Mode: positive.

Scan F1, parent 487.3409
119.0860	12	C9H11+
121.1019	8	C9H13+
133.1017	10	C10H13+
145.1011	12	C11H13+
147.1167	12	C11H15+
157.1014	9	C12H13+
159.1161	16	C12H15+
161.1333	10	C12H17+
173.1315	14	C13H17+
175.1474	10	C13H19+
185.1324	13	C14H17+
187.1476	7	C14H19+
197.1302	8
199.1456	11
201.1619	7
203.1453	7
211.1492	8	C16H19+
213.1660	8
217.1625	8
221.1534	7	C14H21O2+
245.1537	7	C16H21O2+
259.1693	12	C17H23O2+
335.2377	11
353.2466	40	C24H33O2+ loss of C6H14O3
354.2506	15
371.2580	100	C24H35O3+ loss of C6H12O2
372.2611	35
485.3185	9
-> C30H47O5+; most likely C30H46O5 as [M+H]+. No structure assigned. Estimated probability 0.72. It comes off at 4.9 min.

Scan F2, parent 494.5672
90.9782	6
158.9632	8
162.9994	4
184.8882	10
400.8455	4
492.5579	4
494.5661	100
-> Reads as inorganic or metal-containing ion. Estimated probability 0.80. It comes off at 10.0 min.

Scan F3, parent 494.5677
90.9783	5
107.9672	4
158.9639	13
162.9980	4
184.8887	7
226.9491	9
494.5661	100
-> Reads as inorganic or metal-containing ion. A better scan would help confirm this. Estimated probability 0.77. It comes off at 10.6 min.

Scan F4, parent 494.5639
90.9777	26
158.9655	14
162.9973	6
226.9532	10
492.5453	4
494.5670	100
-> Reads as inorganic or metal-containing ion. Estimated probability 0.80. It comes off at 12.0 min.

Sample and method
Organism: Mus musculus
Instrument: maXis
Preparation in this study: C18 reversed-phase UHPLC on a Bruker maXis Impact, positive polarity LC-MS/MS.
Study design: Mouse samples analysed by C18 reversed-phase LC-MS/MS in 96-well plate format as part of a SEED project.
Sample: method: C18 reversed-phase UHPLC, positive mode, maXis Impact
Data set: SEED - select analysis files
